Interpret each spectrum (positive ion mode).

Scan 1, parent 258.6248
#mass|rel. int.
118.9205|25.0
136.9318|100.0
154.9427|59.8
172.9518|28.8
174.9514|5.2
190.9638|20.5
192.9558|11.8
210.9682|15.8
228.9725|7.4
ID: Likely inorganic or metal-containing ion. (p = 0.80). It comes off at 6.8 min.

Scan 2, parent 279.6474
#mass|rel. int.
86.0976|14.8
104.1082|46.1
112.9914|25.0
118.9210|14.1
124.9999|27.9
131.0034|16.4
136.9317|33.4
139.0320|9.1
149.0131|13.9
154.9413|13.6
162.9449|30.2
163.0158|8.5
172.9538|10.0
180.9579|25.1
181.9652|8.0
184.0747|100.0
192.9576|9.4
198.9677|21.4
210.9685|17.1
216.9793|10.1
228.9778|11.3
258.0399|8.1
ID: Likely inorganic or metal-containing ion. A better scan would help confirm this. (p = 0.78). It comes off at 6.8 min.

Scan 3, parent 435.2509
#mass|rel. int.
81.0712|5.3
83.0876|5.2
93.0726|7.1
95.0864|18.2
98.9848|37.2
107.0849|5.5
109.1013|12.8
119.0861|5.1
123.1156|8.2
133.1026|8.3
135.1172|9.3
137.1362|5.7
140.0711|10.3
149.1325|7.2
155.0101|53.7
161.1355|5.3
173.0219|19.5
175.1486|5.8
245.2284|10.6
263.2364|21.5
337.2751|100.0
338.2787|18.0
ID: A weak lead: LPA 18:2, C21H39O7P, [M+H]+. (p = 0.58). It comes off at 7.2 min.
Assigned peaks: 95.0864 = C7H11+ | 98.9848 = H4O4P+ | 107.0849 = C8H11+ | 109.1013 = C8H13+ | 119.0861 = C9H11+ | 135.1172 = C10H15+ | 149.1325 = C11H17+ | 155.0101 = C3H8O5P+ | 173.0219 = C3H10O6P+ | 175.1486 = C13H19+ | 263.2364 = C18H31O+ | 337.2751 = C21H37O3+ (loss of H3PO4)

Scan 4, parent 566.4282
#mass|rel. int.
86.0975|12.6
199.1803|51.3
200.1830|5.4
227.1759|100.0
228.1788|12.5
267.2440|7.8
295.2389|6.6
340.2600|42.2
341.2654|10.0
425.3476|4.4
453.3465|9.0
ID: [M+H]+ of C30H55N5O5; a weak lead is Viscumamide, CCC(C)C1NC(=O)C(CC(C)C)NC(=O)C(C(C)CC)NC(=O)C(CC(C)C)NC(=O)C(CC(C)C)NC1=O or something close to it. Likely class: Carboxylic acids and derivatives. (p = 0.52). It comes off at 7.2 min.
Assigned peaks: 86.0975 = C5H12N+ | 199.1803 = C11H23N2O+ | 227.1759 = C12H23N2O2+ | 267.2440 = C16H31N2O+ | 295.2389 = C17H31N2O2+ | 340.2600 = C18H34N3O3+
Candidates for C30H55N5O5 [M+H]+, with the chance of each: 0.19 CC(C)CC1NC(=O)C(CC(C)C)NC(=O)C(CC(C)C)NC(=O)C(CC(C)C)NC(=O)C(CC(C)C)NC1=O | 0.13 Viscumamide, CCC(C)C1NC(=O)C(CC(C)C)NC(=O)C(C(C)CC)NC(=O)C(CC(C)C)NC(=O)C(CC(C)C)NC1=O | 0.07 Clavatustide C, CCC(C)C1NC(=O)C(CC(C)C)NC(=O)C(CC(C)C)NC(=O)C(CC(C)C)NC(=O)C(C(C)CC)NC1=O | 0.07 Cyclo-(L-Ile-Leu-Leu-Leu-Leu), CCC(C)C1NC(=O)C(CC(C)C)NC(=O)C(CC(C)C)NC(=O)C(CC(C)C)NC(=O)C(CC(C)C)NC1=O | 0.54 something else

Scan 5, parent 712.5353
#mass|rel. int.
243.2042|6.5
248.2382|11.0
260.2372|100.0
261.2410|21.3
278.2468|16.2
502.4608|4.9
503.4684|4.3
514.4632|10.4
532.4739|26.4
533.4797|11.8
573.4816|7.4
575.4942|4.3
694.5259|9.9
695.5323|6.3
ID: A weak lead: HexCer 34:3;O3, C40H73NO9, [M+H]+. (p = 0.58). It comes off at 9.6 min.
Assigned peaks: 248.2382 = C17H30N+ | 260.2372 = C18H30N+ | 503.4684 = C30H63O5+ | 514.4632 = C34H60NO2+ | 532.4739 = C34H62NO3+ | 694.5259 = C40H72NO8+ (loss of H2O)

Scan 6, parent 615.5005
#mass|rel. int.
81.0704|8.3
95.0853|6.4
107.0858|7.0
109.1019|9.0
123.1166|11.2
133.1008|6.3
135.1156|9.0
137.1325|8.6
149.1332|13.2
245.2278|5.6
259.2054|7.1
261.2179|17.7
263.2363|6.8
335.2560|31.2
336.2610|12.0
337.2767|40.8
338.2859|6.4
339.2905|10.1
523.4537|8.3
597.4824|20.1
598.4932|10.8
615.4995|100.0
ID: Ion formula probably C39H67O5+. A better scan would help confirm this. It comes off at 9.9 min.

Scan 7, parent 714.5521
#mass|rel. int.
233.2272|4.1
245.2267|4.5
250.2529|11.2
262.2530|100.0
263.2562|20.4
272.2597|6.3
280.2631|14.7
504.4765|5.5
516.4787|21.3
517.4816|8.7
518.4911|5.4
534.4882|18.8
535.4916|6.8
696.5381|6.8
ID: A weak lead: HexCer 34:2;O3, C40H75NO9, [M+H]+. (p = 0.53). It comes off at 9.9 min.
Assigned peaks: 233.2272 = C17H29+ | 245.2267 = C18H29+ | 250.2529 = C17H32N+ | 262.2530 = C18H32N+ | 272.2597 = C16H34NO2+ | 280.2631 = C18H34NO+ | 504.4765 = C33H62NO2+ | 516.4787 = C34H62NO2+ | 534.4882 = C34H64NO3+

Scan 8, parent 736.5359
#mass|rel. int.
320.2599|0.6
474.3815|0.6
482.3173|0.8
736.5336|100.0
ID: Ion formula probably C40H75NNaO9+. A better scan would help confirm this. (p = 0.73). It comes off at 10.0 min.
Assigned peaks: 320.2599 = C20H34NO2+ | 474.3815 = C26H52NO6+ | 736.5336 = precursor

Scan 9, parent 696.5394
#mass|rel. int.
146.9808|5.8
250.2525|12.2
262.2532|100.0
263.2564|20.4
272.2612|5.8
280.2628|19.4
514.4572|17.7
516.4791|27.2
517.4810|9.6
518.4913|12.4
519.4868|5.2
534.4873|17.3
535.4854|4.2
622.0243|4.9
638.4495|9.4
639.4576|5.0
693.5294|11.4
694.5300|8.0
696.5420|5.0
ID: A weak lead: HexCer 34:3;O2, C40H73NO8, [M+H]+. A better scan would help confirm this. (p = 0.54). It comes off at 10.0 min.
Assigned peaks: 250.2525 = C17H32N+ | 262.2532 = C18H32N+ | 516.4791 = C34H62NO2+ | 534.4873 = C34H64NO3+ | 696.5420 = precursor

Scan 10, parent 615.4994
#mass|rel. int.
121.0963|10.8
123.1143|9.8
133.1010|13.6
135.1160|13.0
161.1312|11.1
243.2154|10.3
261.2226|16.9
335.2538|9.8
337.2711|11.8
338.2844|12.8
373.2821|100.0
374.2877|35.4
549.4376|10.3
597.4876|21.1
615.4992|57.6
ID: Composition C39H67O5+; not identified further. A better scan would help confirm this. Some main peaks are unassigned, so the spectrum may be mixed. It comes off at 10.5 min.

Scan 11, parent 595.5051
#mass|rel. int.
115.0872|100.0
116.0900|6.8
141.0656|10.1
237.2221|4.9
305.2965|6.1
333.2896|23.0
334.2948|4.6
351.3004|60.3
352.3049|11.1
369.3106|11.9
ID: C35H67N2O5+; most likely C35H66N2O5 as [M+H]+. No structure assigned. Likely class: Carboxylic acids and derivatives. (p = 0.83). It comes off at 10.5 min.
Assigned peaks: 115.0872 = C5H11N2O+ | 141.0656 = C6H9N2O2+ | 237.2221 = C16H29O+ | 305.2965 = C20H37N2+ | 333.2896 = C21H37N2O+ | 351.3004 = C21H39N2O2+ | 369.3106 = C21H41N2O3+
Candidates for C35H66N2O5 [M+H]+, with the chance of each: 0.27 CCCCC=CCCCCCCCC(=O)OC(CCCCCCCC)CCCCCCC(=O)NC(CCCN)C(=O)O | 0.05 CCCCCCCCCCCCCC(CC(=O)NC1CCCNC1=O)OC(=O)CC(O)CCCCCCCCCCC (in silico) | 0.04 CCCCC=CCCCCCCCC(=O)OC(CCCCCCCCCCCCC)CC(=O)NC(CCCN)C(=O)O (in silico) | 0.64 something else

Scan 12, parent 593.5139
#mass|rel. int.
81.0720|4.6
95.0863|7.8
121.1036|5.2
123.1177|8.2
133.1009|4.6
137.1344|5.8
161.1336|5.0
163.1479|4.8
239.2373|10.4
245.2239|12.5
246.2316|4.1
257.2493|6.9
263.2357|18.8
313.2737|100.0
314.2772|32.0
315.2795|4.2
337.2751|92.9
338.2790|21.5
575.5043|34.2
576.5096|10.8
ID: Ion formula probably C37H69O5+. It comes off at 10.6 min.
Assigned peaks: 95.0863 = C7H11+ | 123.1177 = C9H15+ | 133.1009 = C10H13+ | 161.1336 = C12H17+ | 163.1479 = C12H19+ | 239.2373 = C16H31O+ | 313.2737 = C19H37O3+ | 337.2751 = C21H37O3+ | 575.5043 = C37H67O4+ (loss of H2O)

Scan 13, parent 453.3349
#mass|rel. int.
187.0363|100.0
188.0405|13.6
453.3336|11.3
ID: Ion formula probably C28H46NaO3+. Another ion of the same compound would help confirm this. (p = 0.70). It comes off at 10.7 min.
Assigned peaks: 187.0363 = C9H8NaO3+ | 453.3336 = precursor

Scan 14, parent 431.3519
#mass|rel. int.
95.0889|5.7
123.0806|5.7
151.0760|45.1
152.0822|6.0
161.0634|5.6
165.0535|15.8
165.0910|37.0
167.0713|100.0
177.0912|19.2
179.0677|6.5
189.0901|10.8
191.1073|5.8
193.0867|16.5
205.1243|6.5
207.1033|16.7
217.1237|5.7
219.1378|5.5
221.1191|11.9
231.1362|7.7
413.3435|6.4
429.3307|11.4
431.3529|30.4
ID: Ion formula probably C28H47O3+. (p = 0.72). It comes off at 10.7 min.
Assigned peaks: 123.0806 = C8H11O+ | 151.0760 = C9H11O2+ | 165.0910 = C10H13O2+ | 167.0713 = C9H11O3+ | 177.0912 = C11H13O2+ | 191.1073 = C12H15O2+ | 193.0867 = C11H13O3+ | 217.1237 = C14H17O2+ | 219.1378 = C14H19O2+ | 413.3435 = C28H45O2+ (loss of H2O) | 431.3529 = precursor
Candidates for C28H46O3 [M+H]+, with the chance of each: 0.11 CC1=C(C)C2=C(CCC(C)(CCCC(C)CCCC(C)CCCC(C)C)O2)C(=O)C1=O | 0.06 CC(=CCC1=C(O)C(C)=C(C)C(=O)C1=O)CCCC(C)CCCC(C)CCCC(C)C | 0.05 Cc1c(O)cc2c(c1C)OC(C)(CCCC(C)CCCC(C)CCCC(C)C)CC2=O | 0.03 Cc1c(O)cc2c(c1C=O)OC(C)(CCCC(C)CCCC(C)CCCC(C)C)CC2 | 0.75 something else

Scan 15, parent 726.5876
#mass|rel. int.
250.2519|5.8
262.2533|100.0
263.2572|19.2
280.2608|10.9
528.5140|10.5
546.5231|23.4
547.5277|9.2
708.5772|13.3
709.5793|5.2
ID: A weak lead: HexCer 36:2;O2, C42H79NO8, [M+H]+. A better scan would help confirm this. (p = 0.64). It comes off at 10.7 min.
Assigned peaks: 262.2533 = C18H32N+ | 528.5140 = C36H66NO+ | 708.5772 = C42H78NO7+ (loss of H2O)

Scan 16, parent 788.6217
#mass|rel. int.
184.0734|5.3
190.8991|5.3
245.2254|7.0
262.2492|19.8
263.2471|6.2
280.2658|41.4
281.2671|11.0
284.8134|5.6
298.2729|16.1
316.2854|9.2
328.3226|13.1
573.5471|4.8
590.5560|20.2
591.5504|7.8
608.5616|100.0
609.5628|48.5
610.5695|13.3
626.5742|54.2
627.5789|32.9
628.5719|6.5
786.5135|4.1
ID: A weak lead: HexCer 38:1;O4, C44H85NO10, [M+H]+. (p = 0.63). It comes off at 10.7 min.
Assigned peaks: 316.2854 = C18H38NO3+ | 328.3226 = C20H42NO2+ | 573.5471 = C35H73O5+ | 591.5504 = C42H71O+ | 608.5616 = C38H74NO4+ | 610.5695 = C42H74O2+• | 626.5742 = C38H76NO5+

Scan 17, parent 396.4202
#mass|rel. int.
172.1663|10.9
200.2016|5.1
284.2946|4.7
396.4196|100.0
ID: Ion formula probably C26H54NO+. It comes off at 10.8 min.

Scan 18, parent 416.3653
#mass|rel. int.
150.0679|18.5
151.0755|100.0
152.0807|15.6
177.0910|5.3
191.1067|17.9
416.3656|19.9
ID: Candidate ion formulas, none certain: C24H51NO2P+ (score 0.12, explains 79%). It comes off at 10.9 min.

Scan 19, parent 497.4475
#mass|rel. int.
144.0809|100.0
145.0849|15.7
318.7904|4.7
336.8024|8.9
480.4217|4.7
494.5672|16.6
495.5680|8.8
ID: [M+H]+ of C33H56N2O; a weak lead is Tricosanoic acid tryptamide, CCCCCCCCCCCCCCCCCCCCCCC(=O)NCCc1c[nH]c2ccccc12 or something close to it. Likely class: Indoles and derivatives. (p = 0.62). It comes off at 10.9 min.
Assigned peaks: 144.0809 = C10H10N+ | 480.4217 = C33H54NO+ (loss of NH3)
Candidates for C33H56N2O [M+H]+, with the chance of each: 0.62 Tricosanoic acid tryptamide, CCCCCCCCCCCCCCCCCCCCCCC(=O)NCCc1c[nH]c2ccccc12 | 0.38 something else

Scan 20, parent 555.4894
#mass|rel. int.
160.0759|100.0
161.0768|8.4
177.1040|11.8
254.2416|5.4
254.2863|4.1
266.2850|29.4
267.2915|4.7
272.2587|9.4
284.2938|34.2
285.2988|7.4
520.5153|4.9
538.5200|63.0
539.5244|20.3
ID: [M+H]+ of C36H62N2O2; probably N-[2-(5-hydroxy-1H-indol-3-yl)ethyl]hexacosanamide, CCCCCCCCCCCCCCCCCCCCCCCCCC(=O)NCCc1c[nH]c2ccc(O)cc12 or a near isomer. Likely class: Indoles and derivatives. (p = 0.72). It comes off at 11.0 min.
Assigned peaks: 160.0759 = C10H10NO+ | 266.2850 = C18H36N+ | 272.2587 = C16H34NO2+
Candidates for C36H62N2O2 [M+H]+, with the chance of each: 0.72 N-[2-(5-hydroxy-1H-indol-3-yl)ethyl]hexacosanamide, CCCCCCCCCCCCCCCCCCCCCCCCCC(=O)NCCc1c[nH]c2ccc(O)cc12 | 0.28 something else

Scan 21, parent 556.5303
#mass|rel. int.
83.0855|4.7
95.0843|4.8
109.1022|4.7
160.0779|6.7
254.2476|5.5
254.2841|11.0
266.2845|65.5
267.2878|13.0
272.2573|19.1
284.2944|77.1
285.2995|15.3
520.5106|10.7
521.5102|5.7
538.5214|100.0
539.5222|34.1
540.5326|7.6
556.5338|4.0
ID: Probably Cer 34:0;O3, C34H69NO4, as [M+H]+. (p = 0.86). It comes off at 11.1 min.
Assigned peaks: 83.0855 = C6H11+ | 109.1022 = C8H13+ | 254.2476 = C16H32NO+ | 254.2841 = C17H36N+ | 266.2845 = C18H36N+ | 284.2944 = C18H38NO+ | 520.5106 = C34H66NO2+ (loss of 2 H2O) | 538.5214 = C34H68NO3+ (loss of H2O) | 556.5338 = precursor

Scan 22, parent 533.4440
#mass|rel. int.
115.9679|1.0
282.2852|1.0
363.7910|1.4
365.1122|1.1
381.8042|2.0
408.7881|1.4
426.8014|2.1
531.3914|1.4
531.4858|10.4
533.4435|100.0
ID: Composition C34H58N2NaO+; not identified further. Another ion of the same compound would help confirm this. It comes off at 11.2 min.

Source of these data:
Source given for the study: food metagenome
MS platform: maXis
Study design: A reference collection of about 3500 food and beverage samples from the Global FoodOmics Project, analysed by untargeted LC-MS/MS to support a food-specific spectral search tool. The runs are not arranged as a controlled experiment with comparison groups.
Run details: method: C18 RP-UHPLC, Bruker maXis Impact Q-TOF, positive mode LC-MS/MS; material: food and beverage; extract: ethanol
Project: Global Foodomics dataset 3500
MassIVE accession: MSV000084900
